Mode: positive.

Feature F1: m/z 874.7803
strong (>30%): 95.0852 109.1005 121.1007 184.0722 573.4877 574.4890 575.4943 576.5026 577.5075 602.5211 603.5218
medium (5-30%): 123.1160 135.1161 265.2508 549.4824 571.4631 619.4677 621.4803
Low-mass fragments fit 135.1161 C10H15+, 123.1160 C9H15+, 121.1007 C9H13+, 109.1005 C8H13+, 95.0852 C7H11+. tR 4132 s.

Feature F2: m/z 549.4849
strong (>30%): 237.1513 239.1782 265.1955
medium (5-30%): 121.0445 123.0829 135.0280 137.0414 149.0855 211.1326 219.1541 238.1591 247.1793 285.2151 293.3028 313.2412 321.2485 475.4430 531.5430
Composition C35H65O4+; not identified further. This scan alone may not settle the call. tR 4127 s.

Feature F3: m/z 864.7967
strong (>30%): 565.5898 [C38H77O2+] 577.5911 [C39H77O2+] 591.5632
medium (5-30%): 563.6253 592.2195 605.6116 847.8307
weak (<5%): 549.5887 551.5835 566.2900 578.6783 579.6604 593.5778 619.6086
Composition C54H106NO6+; not identified further. This scan alone may not settle the call. Estimated probability 0.98. tR 4253 s.

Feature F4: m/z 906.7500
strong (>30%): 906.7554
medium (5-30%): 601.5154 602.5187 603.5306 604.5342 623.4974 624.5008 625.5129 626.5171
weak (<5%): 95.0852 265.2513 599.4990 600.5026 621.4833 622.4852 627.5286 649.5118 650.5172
Tentative composition C58H100NO6+. This scan alone may not settle the call. tR 4211 s.

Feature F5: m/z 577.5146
strong (>30%): 239.2025 265.2155 [C17H29O2+]
medium (5-30%): 123.0671 135.0267 137.0564 149.0523 151.0727 165.0903 [C10H13O2+] 237.1775 238.2017 247.2073 266.2166 313.2519 [C22H33O+] 321.2585 503.4935
weak (<5%): 121.0745 163.0835 221.1617
Tentative composition C37H69O4+. Estimated probability 0.52. tR 4183 s.

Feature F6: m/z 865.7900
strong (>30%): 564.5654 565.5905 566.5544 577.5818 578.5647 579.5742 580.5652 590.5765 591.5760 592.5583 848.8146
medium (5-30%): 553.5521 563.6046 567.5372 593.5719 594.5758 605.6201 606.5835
Tentative composition C53H105N2O6+. This ion alone may not settle the call. tR 4219 s.

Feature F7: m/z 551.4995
strong (>30%): 95.0853 [C7H11+] 109.1009 [C8H13+] 123.1164 [C9H15+] 551.5010 [C35H67O4+ precursor]
medium (5-30%): 97.1010 [C7H13+] 111.1165 [C8H15+] 137.1320 [C10H17+] 151.1476 [C11H19+] 239.2360 [C16H31O+]
weak (<5%): 93.0698 96.0886 99.0801 110.1041 125.1320 165.1633 179.1787 221.2251 [C16H29+] 257.2465
Composition C35H67O4+; not identified further. Estimated probability 1.00. tR 4237 s.

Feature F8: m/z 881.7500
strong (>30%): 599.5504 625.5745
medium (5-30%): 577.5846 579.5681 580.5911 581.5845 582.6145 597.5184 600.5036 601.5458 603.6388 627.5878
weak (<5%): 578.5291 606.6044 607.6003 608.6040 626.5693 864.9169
Composition C55H102NaO6+; not identified further. This scan alone may not settle the call. tR 4251 s.

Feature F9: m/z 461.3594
strong (>30%): 149.0226 [C8H5O3+]
weak (<5%): 109.1013 151.0715 167.0285 167.2099 255.1175 278.7499 318.7401 385.4350 387.1681 389.2457 400.3711 428.1652 435.2440 461.3629 [C29H49O4+ precursor]
Ion C29H49O4+, likely [M+H]+ of C29H48O4; structure open. This scan alone may not settle the call. Estimated probability 0.86. tR 4230 s.
Ranked candidates for C29H48O4 [M+H]+: 1-O-decyl 2-O-undecyl benzene-1,2-dicarboxylate, CCCCCCCCCCCOC(=O)c1ccccc1C(=O)OCCCCCCCCCC, p=0.13; 2-henicosoxycarbonylbenzoic acid, CCCCCCCCCCCCCCCCCCCCCOC(=O)c1ccccc1C(=O)O, p=0.08; none of these, p=0.79

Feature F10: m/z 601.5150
strong (>30%): 95.0853 [C7H11+] 97.1010 [C7H13+] 109.1009 [C8H13+] 121.1008 [C9H13+] 123.1165 [C9H15+] 135.1164 [C10H15+] 601.5167 [C39H69O4+ precursor]
medium (5-30%): 93.0697 [C7H9+] 107.0853 [C8H11+] 111.1165 [C8H15+] 133.1007 [C10H13+] 137.1320 [C10H17+] 147.1163 [C11H15+] 149.1319 [C11H17+] 161.1318 [C12H17+] 163.1474 [C12H19+] 263.2361 [C18H31O+] 265.2516 [C18H33O+]
Ion C39H69O4+, likely [M+H-H2O]+ of C39H70O5; structure open. Estimated probability 0.85. tR 4197 s.

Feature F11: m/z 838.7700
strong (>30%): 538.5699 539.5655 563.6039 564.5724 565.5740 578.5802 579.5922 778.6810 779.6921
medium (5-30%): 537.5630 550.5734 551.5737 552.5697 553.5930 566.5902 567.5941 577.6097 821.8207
Tentative composition C52H102NO6+. The selected precursor is its M+2 isotope peak. tR 4211 s.

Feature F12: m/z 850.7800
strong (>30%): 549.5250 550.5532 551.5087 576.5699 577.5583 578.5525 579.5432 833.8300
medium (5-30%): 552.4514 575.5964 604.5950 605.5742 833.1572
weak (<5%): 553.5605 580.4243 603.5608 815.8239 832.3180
Tentative composition C53H104NO6+. tR 4178 s.

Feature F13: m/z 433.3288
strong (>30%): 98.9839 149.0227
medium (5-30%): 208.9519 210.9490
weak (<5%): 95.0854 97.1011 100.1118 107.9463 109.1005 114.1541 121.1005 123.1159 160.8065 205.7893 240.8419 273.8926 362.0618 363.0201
Tentative composition C27H45O4+. Some main peaks are unassigned, so the spectrum may be mixed. tR 4271 s.

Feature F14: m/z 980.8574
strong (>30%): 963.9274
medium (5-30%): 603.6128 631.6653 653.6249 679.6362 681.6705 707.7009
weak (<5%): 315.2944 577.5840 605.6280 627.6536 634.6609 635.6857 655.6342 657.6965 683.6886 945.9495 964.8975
Composition C63H114NO6+; not identified further. This scan alone may not settle the call. Some main peaks are unassigned, so the spectrum may be mixed. tR 4270 s.

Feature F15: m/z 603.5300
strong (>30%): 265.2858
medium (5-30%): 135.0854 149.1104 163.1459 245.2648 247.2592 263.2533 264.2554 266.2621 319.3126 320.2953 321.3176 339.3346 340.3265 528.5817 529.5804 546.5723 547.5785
Composition C39H71O4+; not identified further. This scan alone may not settle the call. Some main peaks are unassigned, so the spectrum may be mixed. tR 4208 s.

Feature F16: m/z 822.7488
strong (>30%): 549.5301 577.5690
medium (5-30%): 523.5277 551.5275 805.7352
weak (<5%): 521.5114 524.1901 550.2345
Tentative composition C51H100NO6+. This scan alone may not settle the call. tR 4181 s.

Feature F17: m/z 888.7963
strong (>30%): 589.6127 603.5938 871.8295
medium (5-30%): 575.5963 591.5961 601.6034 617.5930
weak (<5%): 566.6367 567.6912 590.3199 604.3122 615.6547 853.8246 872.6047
Tentative composition C56H106NO6+. This scan alone may not settle the call. Estimated probability 0.77. tR 4210 s.

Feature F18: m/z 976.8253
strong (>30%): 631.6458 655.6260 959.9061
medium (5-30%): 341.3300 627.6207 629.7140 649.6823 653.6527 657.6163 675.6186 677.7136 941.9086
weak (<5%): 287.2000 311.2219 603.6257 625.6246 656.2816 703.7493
Tentative composition C63H110NO6+. tR 4215 s.

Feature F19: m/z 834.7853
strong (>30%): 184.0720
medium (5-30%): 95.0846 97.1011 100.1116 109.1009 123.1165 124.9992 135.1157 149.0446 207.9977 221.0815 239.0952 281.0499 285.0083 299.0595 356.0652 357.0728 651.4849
Low-mass fragments fit 135.1157 C10H15+, 123.1165 C9H15+, 109.1009 C8H13+, 100.1116 C6H14N+, 97.1011 C7H13+, 95.0846 C7H11+. tR 4270 s.

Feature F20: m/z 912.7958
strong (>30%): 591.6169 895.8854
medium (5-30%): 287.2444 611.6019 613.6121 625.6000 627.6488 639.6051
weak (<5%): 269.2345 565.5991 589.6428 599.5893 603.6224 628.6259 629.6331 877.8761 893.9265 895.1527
Composition C58H106NO6+; not identified further. This scan alone may not settle the call. tR 4214 s.

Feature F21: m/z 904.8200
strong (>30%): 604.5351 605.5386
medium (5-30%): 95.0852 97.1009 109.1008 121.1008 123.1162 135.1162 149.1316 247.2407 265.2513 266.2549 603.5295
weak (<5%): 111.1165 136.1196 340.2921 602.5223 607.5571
Tentative composition C57H108NO6+. The selected precursor is its M+2 isotope peak. tR 4243 s.

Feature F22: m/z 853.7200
strong (>30%): 95.0852 [C7H11+] 549.4841 575.4996 853.7202 [C53H98NaO6+ precursor]
medium (5-30%): 93.0695 [C7H9+] 97.1007 [C7H13+] 109.1008 [C8H13+] 111.1163 [C8H15+] 121.1006 [C9H13+] 123.1162 [C9H15+] 135.1161 [C10H15+] 149.1315 [C11H17+] 237.2200 [C16H29O+] 265.2511 [C18H33O+] 571.4672 [C35H64NaO4+] 577.5144 597.4821 [C37H66NaO4+] 599.4985
Ion C53H98NaO6+, likely [M+Na]+ of C53H98O6; structure open. Likely class: Glycerolipids. This scan alone may not settle the call. Estimated probability 0.89. tR 4188 s.

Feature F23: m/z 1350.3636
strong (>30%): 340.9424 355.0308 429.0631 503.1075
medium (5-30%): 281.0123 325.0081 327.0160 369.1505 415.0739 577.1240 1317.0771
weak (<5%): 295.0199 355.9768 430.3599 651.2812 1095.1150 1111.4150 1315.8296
Reads as siloxane background ion. This scan alone may not settle the call. Estimated probability 0.93. tR 4193 s.

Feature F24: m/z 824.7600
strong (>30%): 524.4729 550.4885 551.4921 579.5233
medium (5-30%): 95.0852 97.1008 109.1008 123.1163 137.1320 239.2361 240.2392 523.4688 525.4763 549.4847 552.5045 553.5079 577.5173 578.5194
Tentative composition C51H100NO6+. The selected precursor is its M+2 isotope peak. tR 4177 s.

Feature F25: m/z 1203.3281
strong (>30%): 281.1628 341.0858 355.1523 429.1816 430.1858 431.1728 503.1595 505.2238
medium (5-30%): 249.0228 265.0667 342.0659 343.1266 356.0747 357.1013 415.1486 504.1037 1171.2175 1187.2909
Reads as siloxane background ion. This scan alone may not settle the call. Estimated probability 0.93. tR 4129 s.

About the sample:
Sample origin: Mus musculus
Mass spectrometer: LTQ Orbitrap Velos
Material: lung
Method: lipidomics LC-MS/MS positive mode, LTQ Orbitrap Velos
Time: 7 days
Data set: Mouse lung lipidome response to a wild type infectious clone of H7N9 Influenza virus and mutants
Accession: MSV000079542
